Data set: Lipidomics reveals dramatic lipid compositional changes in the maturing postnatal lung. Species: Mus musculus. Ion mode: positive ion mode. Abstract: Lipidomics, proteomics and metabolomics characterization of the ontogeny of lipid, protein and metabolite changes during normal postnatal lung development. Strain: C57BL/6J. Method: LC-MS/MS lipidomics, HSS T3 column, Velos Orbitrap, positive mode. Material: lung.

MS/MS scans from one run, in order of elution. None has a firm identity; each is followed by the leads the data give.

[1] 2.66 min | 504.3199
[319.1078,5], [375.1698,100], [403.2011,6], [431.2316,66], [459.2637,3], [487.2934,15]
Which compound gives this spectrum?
Best ion formula, uncertain: C29H47NO4P+.
Chance of each structure for C29H43O4P [M+NH4]+: CC(C)(C)c1cc2c(c(C(C)(C)C)c1)OP(=O)(O)Oc1c(cc(C(C)(C)C)cc1C(C)(C)C)C2, p=29%; not listed, p=71%
Peaks: 319.1078 C17H20O4P+; 375.1698 C21H28O4P+; 403.2011 C23H32O4P+; 431.2316 C25H36O4P+ (loss of C4H11N); 487.2934 C29H44O4P+ (loss of NH3)

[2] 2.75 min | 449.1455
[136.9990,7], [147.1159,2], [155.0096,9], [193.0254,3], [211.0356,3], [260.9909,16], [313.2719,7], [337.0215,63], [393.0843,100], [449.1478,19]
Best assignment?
Best ion formula, uncertain: C19H31O8P2+.
Chance of each structure for C19H30O8P2 [M+H]+: CC(C)(C)c1ccc(OP2(=O)OCC3(COP(=O)(O)OC3)CO2)c(C(C)(C)C)c1, p=51%; not listed, p=49%
Peaks: 136.9990 C3H6O4P+; 155.0096 C3H8O5P+; 260.9909 C5H11O8P2+; 337.0215 C11H15O8P2+; 393.0843 C15H23O8P2+ (loss of C4H8); 449.1478 C19H31O8P2+ precursor

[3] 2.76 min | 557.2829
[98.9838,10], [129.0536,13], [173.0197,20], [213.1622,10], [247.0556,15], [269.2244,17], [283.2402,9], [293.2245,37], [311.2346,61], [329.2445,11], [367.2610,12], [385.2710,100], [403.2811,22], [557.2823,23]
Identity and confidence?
Likely the lipid LPG 22:6 (C28H45O9P, [M+H]+).
Peaks: 98.9838 H4O4P+; 129.0536 C6H9O3+; 173.0197 C3H10O6P+; 213.1622 C16H21+; 247.0556 C6H16O8P+; 269.2244 C20H29+; 283.2402 C21H31+; 293.2245 C22H29+; 311.2346 C22H31O+; 329.2445 C22H33O2+; 367.2610 C25H35O2+; 403.2811 C25H39O4+; 557.2823 C28H46O9P+ precursor

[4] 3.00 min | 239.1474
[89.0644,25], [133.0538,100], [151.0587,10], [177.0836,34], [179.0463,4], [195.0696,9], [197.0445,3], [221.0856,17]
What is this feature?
Ion formula C10H23O6+; adduct and structure open. This scan alone may not settle the call. Much of the strong signal is not assigned to this ion.

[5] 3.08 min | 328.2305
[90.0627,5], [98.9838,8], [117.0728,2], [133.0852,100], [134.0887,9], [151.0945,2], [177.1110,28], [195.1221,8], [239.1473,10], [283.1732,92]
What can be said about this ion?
C14H34NO7+; most likely C14H30O7 as [M+NH4]+. No structure assigned. Class: Organooxygen compounds.
Chance of each structure for C14H30O7 [M+NH4]+: CCOCCOCCOCCOCCOCCOCCO, p=47%; not listed, p=53%
Peaks: 133.0852 C6H13O3+; 177.1110 C8H17O4+; 195.1221 C8H19O5+; 239.1473 C10H23O6+ (loss of C4H11NO); 283.1732 C12H27O7+ (loss of C2H7N)

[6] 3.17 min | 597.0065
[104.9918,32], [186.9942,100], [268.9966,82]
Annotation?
Reads as salt cluster ion (C14H21O14Na8+).

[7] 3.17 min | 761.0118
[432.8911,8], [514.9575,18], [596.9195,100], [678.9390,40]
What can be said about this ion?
Reads as salt cluster ion (C18H27O18Na10+). This scan alone may not settle the call.

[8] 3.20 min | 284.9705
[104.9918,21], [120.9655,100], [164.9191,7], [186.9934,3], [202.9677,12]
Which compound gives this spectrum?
Reads as inorganic or metal-containing ion.

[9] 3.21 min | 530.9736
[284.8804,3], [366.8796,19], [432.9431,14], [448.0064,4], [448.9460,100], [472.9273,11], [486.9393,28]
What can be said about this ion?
Reads as inorganic or metal-containing ion.

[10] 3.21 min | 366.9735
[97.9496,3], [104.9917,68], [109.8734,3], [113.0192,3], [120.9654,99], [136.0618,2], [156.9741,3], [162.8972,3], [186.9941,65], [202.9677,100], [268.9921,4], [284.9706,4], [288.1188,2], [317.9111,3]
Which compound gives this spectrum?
Reads as salt cluster ion (C6H12O10PNa4+).

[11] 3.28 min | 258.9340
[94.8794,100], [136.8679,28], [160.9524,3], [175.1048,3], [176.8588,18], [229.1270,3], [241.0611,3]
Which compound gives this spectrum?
Reads as inorganic or metal-containing ion.

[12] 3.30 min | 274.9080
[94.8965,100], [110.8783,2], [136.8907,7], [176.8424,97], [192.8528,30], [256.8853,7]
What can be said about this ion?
Reads as inorganic or metal-containing ion.

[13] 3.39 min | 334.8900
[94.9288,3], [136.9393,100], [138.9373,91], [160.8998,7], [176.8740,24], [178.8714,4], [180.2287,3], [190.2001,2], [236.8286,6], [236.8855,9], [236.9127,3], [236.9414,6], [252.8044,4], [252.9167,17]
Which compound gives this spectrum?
Reads as inorganic or metal-containing ion.

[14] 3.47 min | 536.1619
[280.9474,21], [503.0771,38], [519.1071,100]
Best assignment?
Reads as siloxane background ion. This scan alone may not settle the call.

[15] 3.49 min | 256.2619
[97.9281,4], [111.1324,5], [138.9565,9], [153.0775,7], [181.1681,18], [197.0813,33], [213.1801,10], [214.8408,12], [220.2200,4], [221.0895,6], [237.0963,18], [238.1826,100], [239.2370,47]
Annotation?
Best ion formula, uncertain: C16H34NO+. This scan alone may not settle the call. Much of the strong signal is not assigned to this ion.
